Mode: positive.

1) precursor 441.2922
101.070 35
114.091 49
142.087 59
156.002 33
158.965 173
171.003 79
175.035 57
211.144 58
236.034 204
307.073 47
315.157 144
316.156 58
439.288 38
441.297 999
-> Ion formula probably C26H42NaO4+. The call may need more than this one scan. Eluted at 1.5 min.

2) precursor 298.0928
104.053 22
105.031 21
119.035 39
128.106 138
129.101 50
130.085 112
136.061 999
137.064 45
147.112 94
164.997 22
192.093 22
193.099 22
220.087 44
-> C11H16N5O3S+; most likely C11H15N5O3S as [M+H]+. No structure assigned. Eluted at 1.7 min.
Assigned peaks: 128.106 C7H14NO+ (loss of C4H2N4O2S); 129.101 C6H13N2O+ (loss of C5H3N3O2S); 130.085 C6H12NO2+ (loss of C5H4N4OS); 136.061 C5H6N5+ (loss of C6H10O3S)
Possible structures for C11H15N5O3S [M+H]+ (probability): 26% 5'-methylthioadenosine, CSCC1OC(n2cnc3c(N)ncnc32)C(O)C1O; 4% CSC1C(O)C(CO)OC1n1cnc2c(N)ncnc21; 70% none of these

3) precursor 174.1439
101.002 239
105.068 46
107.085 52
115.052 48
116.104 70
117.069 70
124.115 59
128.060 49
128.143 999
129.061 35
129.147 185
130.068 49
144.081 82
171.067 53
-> Formula: undetermined. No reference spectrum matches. Eluted at 1.7 min.

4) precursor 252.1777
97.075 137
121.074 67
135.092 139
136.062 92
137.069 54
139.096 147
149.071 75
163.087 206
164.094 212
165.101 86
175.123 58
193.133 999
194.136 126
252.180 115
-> Formula: undetermined. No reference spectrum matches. Eluted at 1.8 min.

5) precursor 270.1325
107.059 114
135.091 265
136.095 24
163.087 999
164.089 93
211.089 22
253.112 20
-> [M+H]+ of C14H15N5O; a weak lead is Endralazine, NNc1cc2c(nn1)CCN(C(=O)c1ccccc1)C2 or something close to it. A better scan would help confirm this. Eluted at 2.1 min.
Assigned peaks: 107.059 C6H7N2+ (loss of C8H9N3O); 135.091 C8H11N2+ (loss of C6H5N3O); 163.087 C9H11N2O+ (loss of C5H5N3)

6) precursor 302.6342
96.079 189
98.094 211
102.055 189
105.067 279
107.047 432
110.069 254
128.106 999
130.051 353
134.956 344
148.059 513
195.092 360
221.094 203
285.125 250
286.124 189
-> Fragments with one fitting formula: 102.055 C4H8NO2+. Formula: undetermined. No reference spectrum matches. Eluted at 3.5 min.

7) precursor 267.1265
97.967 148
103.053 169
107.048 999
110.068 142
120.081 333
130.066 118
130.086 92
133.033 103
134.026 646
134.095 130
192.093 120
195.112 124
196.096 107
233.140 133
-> Precursor loses H2S to 233.140. Formula: undetermined. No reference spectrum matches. Eluted at 3.5 min.

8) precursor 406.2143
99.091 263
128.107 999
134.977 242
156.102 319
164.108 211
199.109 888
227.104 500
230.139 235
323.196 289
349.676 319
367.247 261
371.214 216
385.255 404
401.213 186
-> Fragments with one fitting formula: 99.091 C5H11N2+. Formula: undetermined. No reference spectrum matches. Eluted at 3.6 min.

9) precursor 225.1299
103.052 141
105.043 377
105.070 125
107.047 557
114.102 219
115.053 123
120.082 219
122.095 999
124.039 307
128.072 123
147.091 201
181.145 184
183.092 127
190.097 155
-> Formula: undetermined. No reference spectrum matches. Eluted at 3.6 min.

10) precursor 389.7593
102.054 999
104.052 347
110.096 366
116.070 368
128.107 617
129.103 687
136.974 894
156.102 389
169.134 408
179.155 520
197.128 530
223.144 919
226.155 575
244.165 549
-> Fragments with one fitting formula: 116.070 C5H10NO2+, 110.096 C7H12N+, 102.054 C4H8NO2+. Formula: undetermined. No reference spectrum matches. Eluted at 3.8 min.

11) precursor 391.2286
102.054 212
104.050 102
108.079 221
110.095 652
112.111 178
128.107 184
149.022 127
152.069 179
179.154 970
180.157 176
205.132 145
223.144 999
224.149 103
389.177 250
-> Fragments with one fitting formula: 112.111 C7H14N+, 102.054 C4H8NO2+. Formula: undetermined. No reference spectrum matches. Eluted at 3.8 min.

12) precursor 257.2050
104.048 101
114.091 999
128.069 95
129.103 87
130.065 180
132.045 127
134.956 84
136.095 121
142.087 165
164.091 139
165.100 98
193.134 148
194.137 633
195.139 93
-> Formula: undetermined. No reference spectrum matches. Eluted at 3.8 min.

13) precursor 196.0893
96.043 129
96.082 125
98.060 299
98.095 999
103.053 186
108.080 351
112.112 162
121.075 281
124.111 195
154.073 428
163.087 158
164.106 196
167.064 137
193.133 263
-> Fragments with one fitting formula: 96.082 C6H10N+. Formula: undetermined. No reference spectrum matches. Eluted at 3.8 min.

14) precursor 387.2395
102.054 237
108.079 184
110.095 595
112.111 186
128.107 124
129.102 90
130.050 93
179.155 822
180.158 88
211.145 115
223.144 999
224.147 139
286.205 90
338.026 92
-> Fragments with one fitting formula: 112.111 C7H14N+, 102.054 C4H8NO2+. Formula: undetermined. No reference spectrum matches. Eluted at 3.9 min.

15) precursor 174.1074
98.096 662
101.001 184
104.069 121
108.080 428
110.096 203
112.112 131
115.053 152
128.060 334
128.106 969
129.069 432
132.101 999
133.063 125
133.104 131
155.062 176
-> Fragments with one fitting formula: 112.112 C7H14N+, 104.069 C4H10NO2+, 98.096 C6H12N+. Formula: undetermined. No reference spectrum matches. Eluted at 4.0 min.

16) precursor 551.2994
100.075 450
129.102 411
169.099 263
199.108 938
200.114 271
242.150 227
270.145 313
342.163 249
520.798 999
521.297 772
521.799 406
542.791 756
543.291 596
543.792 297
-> Formula: undetermined. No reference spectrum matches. Eluted at 4.0 min.

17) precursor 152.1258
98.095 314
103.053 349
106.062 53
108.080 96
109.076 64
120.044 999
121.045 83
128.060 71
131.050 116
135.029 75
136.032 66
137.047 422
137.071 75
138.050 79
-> Precursor loses 3 H2O to 98.095. Formula: undetermined. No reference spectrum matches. Eluted at 4.0 min.

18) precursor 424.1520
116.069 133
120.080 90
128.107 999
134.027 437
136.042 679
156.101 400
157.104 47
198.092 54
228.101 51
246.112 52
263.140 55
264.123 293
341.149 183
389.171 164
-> Fragments with one fitting formula: 116.069 C5H10NO2+. Candidate ion formulas, none certain: C19H26N3O6S+ (score 0.14, explains 87%). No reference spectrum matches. Eluted at 4.0 min.

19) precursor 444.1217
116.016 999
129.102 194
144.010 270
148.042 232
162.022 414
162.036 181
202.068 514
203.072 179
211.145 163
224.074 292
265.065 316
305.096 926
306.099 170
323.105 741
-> Ion formula probably C18H26N3O6S2+. Eluted at 4.0 min.
Assigned peaks: 116.016 C4H6NOS+; 129.102 C6H13N2O+; 144.010 C5H6NO2S+; 148.042 C5H10NO2S+; 162.022 C5H8NO3S+; 162.036 C9H8NS+

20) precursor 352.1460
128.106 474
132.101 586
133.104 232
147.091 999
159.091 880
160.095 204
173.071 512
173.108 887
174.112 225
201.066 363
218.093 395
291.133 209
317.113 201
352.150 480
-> Tentatively Cc1cc2nc(C(N)=O)c(=O)n(CC(O)C(O)C(O)CO)c2cc1C (C16H21N3O6, [M+H]+). Eluted at 4.1 min.
Assigned peaks: 128.106 C7H14NO+; 132.101 C6H14NO2+; 147.091 C9H11N2+; 159.091 C10H11N2+ (loss of C6H11NO6); 173.071 C10H9N2O+ (loss of C6H13NO5); 173.108 C11H13N2+ (loss of C5H9NO6); 201.066 C11H9N2O2+ (loss of C5H13NO4); 291.133 C15H19N2O4+ (loss of CH3NO2); 317.113 C16H17N2O5+ (loss of H2O + NH3); 352.150 C16H22N3O6+ precursor
Possible structures for C16H21N3O6 [M+H]+ (probability): 59% Cc1cc2nc(C(N)=O)c(=O)n(CC(O)C(O)C(O)CO)c2cc1C; 8% Cc1ccc2nc(C(N)=O)c(=O)n(CC(O)C(O)C(O)CO)c2c1C; 33% none of these

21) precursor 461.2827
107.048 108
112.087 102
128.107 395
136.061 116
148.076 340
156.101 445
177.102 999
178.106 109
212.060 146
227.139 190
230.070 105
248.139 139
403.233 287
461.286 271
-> Candidate ion formulas, none certain: C22H41N2O8+ (score 0.10, explains 97%). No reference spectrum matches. Eluted at 4.1 min.

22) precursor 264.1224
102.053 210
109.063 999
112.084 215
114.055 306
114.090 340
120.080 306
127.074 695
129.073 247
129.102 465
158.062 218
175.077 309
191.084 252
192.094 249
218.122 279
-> Fragments with one fitting formula: 102.053 C4H8NO2+. Formula: undetermined. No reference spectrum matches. Eluted at 4.1 min.

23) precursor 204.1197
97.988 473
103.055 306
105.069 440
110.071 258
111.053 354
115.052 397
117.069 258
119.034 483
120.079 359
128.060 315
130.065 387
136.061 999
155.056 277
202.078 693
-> Formula: undetermined. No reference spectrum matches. Eluted at 4.2 min.

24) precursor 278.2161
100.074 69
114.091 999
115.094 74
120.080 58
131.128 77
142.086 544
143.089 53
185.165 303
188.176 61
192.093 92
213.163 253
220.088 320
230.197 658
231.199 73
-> Fragments with one fitting formula: 131.128 C5H15N4+. Candidate ion formulas, none certain: C11H28N5O3+ (score 0.09, explains 61%). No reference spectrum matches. Eluted at 4.2 min.

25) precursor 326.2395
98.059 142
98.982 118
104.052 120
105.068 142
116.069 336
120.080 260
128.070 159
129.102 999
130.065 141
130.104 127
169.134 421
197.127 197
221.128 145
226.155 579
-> Fragments with one fitting formula: 116.069 C5H10NO2+. Formula: undetermined. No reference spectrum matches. Eluted at 4.3 min.

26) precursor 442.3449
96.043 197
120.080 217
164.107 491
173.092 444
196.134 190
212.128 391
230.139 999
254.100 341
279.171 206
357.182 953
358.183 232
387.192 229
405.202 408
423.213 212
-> Formula: undetermined. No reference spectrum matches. Eluted at 4.3 min.

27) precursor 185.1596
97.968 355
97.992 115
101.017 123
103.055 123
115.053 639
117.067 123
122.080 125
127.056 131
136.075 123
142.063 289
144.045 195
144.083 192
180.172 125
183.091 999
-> Formula: undetermined. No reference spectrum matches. Eluted at 4.3 min.

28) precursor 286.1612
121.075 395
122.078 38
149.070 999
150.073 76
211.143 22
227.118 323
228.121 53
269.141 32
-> Ion formula probably C15H20N5O+. A better scan would help confirm this. Eluted at 4.3 min.
Assigned peaks: 121.075 C7H9N2+ (loss of C8H11N3O); 149.070 C8H9N2O+ (loss of C7H11N3); 227.118 C14H15N2O+ (loss of CH5N3)

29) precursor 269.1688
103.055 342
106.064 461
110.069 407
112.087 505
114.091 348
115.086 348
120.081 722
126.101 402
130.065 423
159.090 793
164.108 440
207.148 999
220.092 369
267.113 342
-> Fragments with one fitting formula: 115.086 C5H11N2O+. Formula: undetermined. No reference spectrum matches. Eluted at 4.4 min.

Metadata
Source: Photorhabdus or Xenorhabdus
Acquired on: impact
Preparation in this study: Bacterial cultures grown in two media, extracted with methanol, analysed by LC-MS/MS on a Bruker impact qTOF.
This injection: method: Bruker impact qTOF LC-MS/MS; extract: methanol; material: bacterial culture extract
Title: PhotoXeno Thai screen
